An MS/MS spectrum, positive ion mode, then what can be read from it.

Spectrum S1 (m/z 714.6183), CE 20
<peak mz="71.0937" i="1.000"/> <peak mz="283.2624" i="0.819"/>[C18H35O2+] <peak mz="71.0982" i="0.547"/> <peak mz="59.0501" i="0.323"/>[C3H7O+] <peak mz="117.0916" i="0.249"/>[C6H13O2+] <peak mz="71.1000" i="0.209"/> <peak mz="133.0858" i="0.191"/> <peak mz="101.0604" i="0.168"/>[C5H9O2+] <peak mz="89.0604" i="0.133"/> <peak mz="175.1334" i="0.131"/> <peak mz="115.0749" i="0.087"/>[C6H11O2+] <peak mz="112.1382" i="0.086"/> <peak mz="160.1437" i="0.078"/>
Assignment: Tentative composition C47H81NNaO2+. Another ion of the same compound would help confirm this. Observed at 2.6 min.

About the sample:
Organism: Homo sapiens
Instrument: Thermo Q Exactive Plus Orbitrap
Material: adipose tissue
Clinical group: obese
Run details: depot location: Visceral
Project: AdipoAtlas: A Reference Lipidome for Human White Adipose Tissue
